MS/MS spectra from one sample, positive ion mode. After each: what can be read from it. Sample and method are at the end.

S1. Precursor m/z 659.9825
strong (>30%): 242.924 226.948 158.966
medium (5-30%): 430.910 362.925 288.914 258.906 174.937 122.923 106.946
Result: Reads as inorganic or metal-containing ion. A better scan would help confirm this. Estimated probability 0.75. Retention time: 0.2 min.

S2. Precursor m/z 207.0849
strong (>30%): 139.036 121.027 [C7H5O2+] 111.042 [C6H7O2+]
medium (5-30%): 153.054 [C8H9O3+] 112.046 111.020 109.064 [C7H9O+] 97.062 97.027 [C5H5O2+] 97.007
Result: Best ion formula, uncertain: C8H15O6+. Estimated probability 0.56. Retention time: 0.4 min.

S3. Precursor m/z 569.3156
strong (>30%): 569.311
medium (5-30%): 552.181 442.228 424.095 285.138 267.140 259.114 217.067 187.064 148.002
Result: Best ion formula, uncertain: C24H50NaO13+. This ion alone may not settle the call. Retention time: 3.2 min.

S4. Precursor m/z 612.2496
strong (>30%): 460.248 353.242 336.242 [C17H38NOS2+] 335.233 [C24H31O+] 225.162 [C17H21+] 208.063 [C7H14NO4S+] 126.021 [C2H8NO3S+]
medium (5-30%): 478.254 461.251 [C23H41O7S+] 317.221
Result: Best ion formula, uncertain: C26H46NO11S2+. This ion alone may not settle the call. Estimated probability 0.83. Retention time: 3.3 min.

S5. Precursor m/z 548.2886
strong (>30%): 476.244 [C26H38NO5S+] 458.237 351.228 [C24H31O2+] 334.225 333.221 315.210 208.064 [C7H14NO4S+] 126.021 [C2H8NO3S+]
medium (5-30%): 352.231 209.134
Result: Best ion formula, uncertain: C26H46NO9S+. This ion alone may not settle the call. Estimated probability 0.81. Retention time: 3.3 min.

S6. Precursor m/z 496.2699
strong (>30%): 335.235 [C24H31O+] 317.227 227.142 [C16H19O+] 225.159 209.131 [C16H17+] 208.063 [C7H14NO4S+] 197.131 [C15H17+] 183.116 [C14H15+] 157.100 [C12H13+] 126.019 [C5H4NO3+]
Result: The ion is C26H42NO6S+. Likely class: Steroids and steroid derivatives. A better scan would help confirm this. Estimated probability 0.98. Retention time: 3.4 min.

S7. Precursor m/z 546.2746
strong (>30%): 423.211 422.266 404.259 333.223 126.019 [C5H4NO3+]
medium (5-30%): 405.266 331.206 288.129 208.059 [C10H10NO4+] 163.112 [C11H15O+]
Result: C26H44NO9S+; most likely C26H43NO9S as [M+H]+. No structure assigned. Likely class: Steroids and steroid derivatives. A better scan would help confirm this. Estimated probability 0.76. Retention time: 3.4 min.

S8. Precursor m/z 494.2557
strong (>30%): 333.220 [C24H29O+] 223.146 [C17H19+] 211.145 [C16H19+] 209.130 208.062 195.116 [C15H15+] 183.115 [C14H15+] 157.099 155.086 [C12H11+] 126.020 [C2H8NO3S+]
Result: Best ion formula, uncertain: C26H40NO6S+. Likely class: Steroids and steroid derivatives. A better scan would help confirm this. Estimated probability 0.84. Retention time: 3.5 min.

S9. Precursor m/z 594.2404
strong (>30%): 478.261 462.267 460.250 353.246 337.250 [C24H33O+] 335.236 [C24H31O+] 317.226 227.142 [C16H19O+] 208.063 [C7H14NO4S+] 126.020 [C5H4NO3+]
Result: Best ion formula, uncertain: C26H44NO10S2+. Likely class: Steroids and steroid derivatives. Estimated probability 0.64. Retention time: 3.5 min.
Possible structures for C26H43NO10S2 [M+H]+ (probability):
0.30 CC(CCC(=O)NCCS(=O)(=O)O)C1CCC2C3C(O)C=C4CC(OS(=O)(=O)O)CCC4(C)C3CC(O)C12C
0.70 something else

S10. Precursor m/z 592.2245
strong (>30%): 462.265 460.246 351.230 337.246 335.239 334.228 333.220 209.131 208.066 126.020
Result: Formula candidates: C28H38N3O9S+ (score 0.19, explains 100%). Retention time: 3.6 min.

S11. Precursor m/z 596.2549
strong (>30%): 462.264 337.252 319.241 [C24H31+] 227.141 [C16H19O+] 209.131 [C16H17+] 208.064 [C7H14NO4S+] 126.020 [C5H4NO3+]
medium (5-30%): 463.267 338.257 199.144
Result: Tentatively 3-Sulfocholyltaurine, CC(CCC(=O)NCCS(=O)(=O)O)C1CCC2C3C(O)CC4CC(OS(=O)(=O)O)CCC4(C)C3CC(O)C12C or a related isomer (C26H45NO10S2, [M+H]+). Likely class: Steroids and steroid derivatives. Estimated probability 0.52. Retention time: 3.6 min.
Possible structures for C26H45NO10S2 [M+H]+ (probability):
0.40 3-Sulfocholyltaurine, CC(CCC(=O)NCCS(=O)(=O)O)C1CCC2C3C(O)CC4CC(OS(=O)(=O)O)CCC4(C)C3CC(O)C12C
0.13 CC(CCC(=O)NCCS(=O)(=O)O)C1CCC2C3C(OS(=O)(=O)O)CC4CC(O)CCC4(C)C3CC(O)C12C
0.06 CC(CCC(=O)NCCS(=O)(=O)O)C1CCC2C3C(OS(=O)(=O)O)C(O)C4CC(O)CCC4(C)C3CCC12C
0.41 something else

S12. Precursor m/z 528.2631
strong (>30%): 351.228 [C24H31O2+] 333.220 288.124 163.111 [C11H15O+] 126.020
medium (5-30%): 494.255 476.238 458.226 349.212 [C24H29O2+] 208.063 [C7H14NO4S+]
Result: Best ion formula, uncertain: C26H42NO8S+. Likely class: Steroids and steroid derivatives. A better scan would help confirm this. Estimated probability 0.70. Retention time: 3.6 min.

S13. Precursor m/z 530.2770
strong (>30%): 351.231 333.217 [C24H29O+] 288.124 208.061 163.110 [C11H15O+] 126.020 [C5H4NO3+]
medium (5-30%): 494.256 [C26H40NO6S+] 476.246 [C26H38NO5S+] 369.239 [C24H33O3+] 352.229
Result: C26H44NO8S+; most likely C26H43NO8S as [M+H]+. No structure assigned. Likely class: Steroids and steroid derivatives. Estimated probability 0.85. Retention time: 3.6 min.
Possible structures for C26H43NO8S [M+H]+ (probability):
0.15 CC(C=CC(=O)NCCS(=O)(=O)O)C1CCC2C3C(O)C(O)C4CC(O)CCC4(C)C3CC(O)C12C
0.85 something else

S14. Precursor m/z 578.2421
strong (>30%): 355.262 [C24H35O2+] 337.250 [C24H33O+] 309.256 [C23H33+] 126.019 [C5H4NO3+]
medium (5-30%): 462.263 407.224 310.259 227.142 [C16H19O+] 215.177 [C16H23+] 147.116 [C11H15+]
Result: C26H44NO9S2+; most likely C26H43NO9S2 as [M+H]+. No structure assigned. Likely class: Steroids and steroid derivatives. A better scan would help confirm this. Estimated probability 0.83. Retention time: 3.7 min.
Possible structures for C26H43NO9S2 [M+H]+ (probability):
0.14 CC(CCC(=O)NCCS(=O)(=O)O)C1CCC2C3CCC4CC(OS(=O)(=O)O)CCC4(C)C3CC(=O)C12C (in silico)
0.86 something else

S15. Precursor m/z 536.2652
strong (>30%): 484.247 463.273 462.265 [C24H41NNaO4S+] 413.266 411.247 [C24H36NaO4+] 337.253 148.003
medium (5-30%): 502.262 395.250 338.253
Result: Tentatively CC(CCC(=O)NCCS(=O)(=O)O)C1CCC2C3C(O)CC4CC(O)CCC4(C)C3CC(=O)C12C or a related isomer (C26H43NO7S, [M+Na]+). Estimated probability 0.57. Retention time: 3.9 min.

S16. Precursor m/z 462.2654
strong (>30%): 462.264 [C26H40NO4S+ precursor] 337.252 319.237 227.144 213.164 [C16H21+] 209.132 [C16H17+] 208.062 199.147 [C15H19+] 185.131 [C14H17+] 126.020
Result: Best ion formula, uncertain: C26H40NO4S+. Estimated probability 0.64. Retention time: 4.0 min.

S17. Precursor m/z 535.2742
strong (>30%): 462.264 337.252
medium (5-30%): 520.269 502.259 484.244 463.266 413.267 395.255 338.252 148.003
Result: Best ion formula, uncertain: C27H44NaO7S+. This ion alone may not settle the call. Estimated probability 0.52. Retention time: 4.2 min.

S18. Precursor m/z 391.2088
strong (>30%): 223.095 [C12H15O4+] 207.101 [C12H15O3+]
medium (5-30%): 373.196 [C22H29O5+] 329.173 [C20H25O4+] 297.142 208.074 203.106 [C13H15O2+] 189.090 [C12H13O2+] 177.091 [C11H13O2+] 165.089 [C10H13O2+]
Result: Best ion formula, uncertain: C22H31O6+. A better scan would help confirm this. Estimated probability 0.83. Retention time: 4.2 min.

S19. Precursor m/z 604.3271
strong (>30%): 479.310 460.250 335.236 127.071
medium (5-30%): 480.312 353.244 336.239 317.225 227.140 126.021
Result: Formula candidates: C31H51NNaO7S+ (score 0.27, explains 100%). Retention time: 4.2 min.

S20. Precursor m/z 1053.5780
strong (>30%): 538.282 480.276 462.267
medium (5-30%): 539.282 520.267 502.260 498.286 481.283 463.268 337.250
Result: The ion is C52H90N2NaO14S2+. Likely class: Steroids and steroid derivatives. Estimated probability 1.00. Retention time: 4.2 min.

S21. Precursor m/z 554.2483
strong (>30%): 554.245 [C29H36N3O8+ precursor]
medium (5-30%): 536.233 [C29H34N3O7+] 518.221
weak (<5%): 538.282 538.245 537.236 536.130 500.203 [C25H30N3O8+] 462.261 148.000
Result: Best ion formula, uncertain: C29H36N3O8+. A better scan would help confirm this. Estimated probability 0.75. Retention time: 4.3 min.

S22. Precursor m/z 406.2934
strong (>30%): 353.246 [C24H33O2+] 335.235 [C24H31O+] 317.226 [C24H29+] 227.142 209.131 [C16H17+]
medium (5-30%): 352.265 [C24H34NO+] 336.238 253.158 235.146 183.116 [C14H15+]
Result: C24H40NO4+; most likely C24H39NO4 as [M+H]+. No structure assigned. Likely class: Steroids and steroid derivatives. Estimated probability 0.83. Retention time: 4.3 min.
Possible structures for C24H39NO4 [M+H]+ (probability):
0.15 CC(CCC(N)=O)C1CCC2C3C(=O)CC4CC(O)CCC4(C)C3CC(O)C12C (in silico)
0.85 something else

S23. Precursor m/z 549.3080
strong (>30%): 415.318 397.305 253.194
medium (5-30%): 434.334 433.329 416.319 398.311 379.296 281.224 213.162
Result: The ion is C27H49O9S+. A better scan would help confirm this. Some main peaks are unassigned, so the spectrum may be mixed. Retention time: 4.3 min.

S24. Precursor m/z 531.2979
strong (>30%): 462.264 415.317 397.310 [C24H45O2S+] 337.252 253.194 [C19H25+]
medium (5-30%): 433.329 [C27H45O4+] 416.320 281.228 213.163 [C16H21+] 199.144
Result: The ion is C27H47O8S+. Likely class: Steroids and steroid derivatives. Estimated probability 0.95. Retention time: 4.4 min.
Possible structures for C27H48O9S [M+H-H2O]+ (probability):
0.11 5beta-scymnol sulfate, CC(CCC(O)C(CO)COS(=O)(=O)O)C1CCC2C3C(O)CC4CC(O)CCC4(C)C3CC(O)C12C
0.89 something else

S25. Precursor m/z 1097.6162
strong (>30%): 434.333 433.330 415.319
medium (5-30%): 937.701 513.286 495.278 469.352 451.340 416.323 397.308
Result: Best ion formula, uncertain: C54H97O18S2+. Estimated probability 0.69. Retention time: 4.4 min.

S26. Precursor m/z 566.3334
strong (>30%): 415.321 [C24H47O3S+]
medium (5-30%): 441.266 [C24H41O5S+] 434.326 433.328 416.320 [C23H46NO3S+] 398.313 397.307 253.187 159.112 148.003
Result: Best ion formula, uncertain: C27H52NO9S+. Likely class: Steroids and steroid derivatives. Estimated probability 0.54. Retention time: 4.5 min.

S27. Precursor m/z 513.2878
strong (>30%): 462.265 337.250 [C24H33O+] 319.243 227.142 [C16H19O+] 213.163 [C16H21+] 209.131 [C16H17+] 208.063 199.145 126.020
medium (5-30%): 335.233 [C24H31O+]
Result: C27H45O7S+; most likely C27H48O9S as [M+H-2H2O]+. No structure assigned. Likely class: Steroids and steroid derivatives. A better scan would help confirm this. Estimated probability 0.75. Retention time: 4.5 min.
Possible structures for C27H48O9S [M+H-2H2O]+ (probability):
0.35 5beta-scymnol sulfate, CC(CCC(O)C(CO)COS(=O)(=O)O)C1CCC2C3C(O)CC4CC(O)CCC4(C)C3CC(O)C12C
0.65 something else

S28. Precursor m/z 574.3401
strong (>30%): 521.310 520.306 [C29H46NO5S+] 395.293 126.021 [C2H8NO3S+]
medium (5-30%): 534.213 491.337 255.208 [C19H27+] 227.181 213.163 [C16H21+] 199.145
Result: C29H52NO8S+; most likely C29H51NO8S as [M+H]+. No structure assigned. Likely class: Steroids and steroid derivatives. Estimated probability 0.79. Retention time: 4.6 min.

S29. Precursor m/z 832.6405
strong (>30%): 408.309 372.288 354.278
medium (5-30%): 430.287 409.310 390.295 373.291 355.280 338.255 337.248 [C19H33N2O3+]
Result: Best ion formula, uncertain: C48H86N3O8+. This ion alone may not settle the call. Estimated probability 0.73. Retention time: 4.6 min.

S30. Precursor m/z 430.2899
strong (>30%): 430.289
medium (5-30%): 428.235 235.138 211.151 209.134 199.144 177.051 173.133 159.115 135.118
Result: Best ion formula, uncertain: C26H40NO4+. A better scan would help confirm this. Retention time: 4.6 min.

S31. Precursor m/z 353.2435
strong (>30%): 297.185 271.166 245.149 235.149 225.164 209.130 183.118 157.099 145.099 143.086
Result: Formula candidates: C19H33N2O4+ (score 0.35, explains 82%); C24H33O2+ (score 0.13, explains 82%). Retention time: 4.7 min.

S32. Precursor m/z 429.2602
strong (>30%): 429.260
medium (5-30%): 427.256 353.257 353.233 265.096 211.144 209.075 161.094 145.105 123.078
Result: Best ion formula, uncertain: C24H38NaO5+. A better scan would help confirm this. Retention time: 4.7 min.

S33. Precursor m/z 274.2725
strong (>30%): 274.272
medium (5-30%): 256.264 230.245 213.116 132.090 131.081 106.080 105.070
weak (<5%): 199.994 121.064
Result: The ion is C16H36NO2+. A better scan would help confirm this. Retention time: 4.8 min.

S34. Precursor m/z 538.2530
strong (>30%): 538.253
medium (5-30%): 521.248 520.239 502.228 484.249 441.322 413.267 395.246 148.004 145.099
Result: Neutral losses: H2O to 520.239, 2 H2O to 502.228. Formula candidates: C26H42ClNNaO7+ (score 0.21, explains 81%). Retention time: 4.8 min.

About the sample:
Source given for the study: animalia
MS platform: maXis
Preparation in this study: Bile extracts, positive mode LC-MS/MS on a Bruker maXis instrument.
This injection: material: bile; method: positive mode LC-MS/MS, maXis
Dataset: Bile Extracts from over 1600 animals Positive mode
Keywords: Bile Acids, Animals, Bile Salts
Accession: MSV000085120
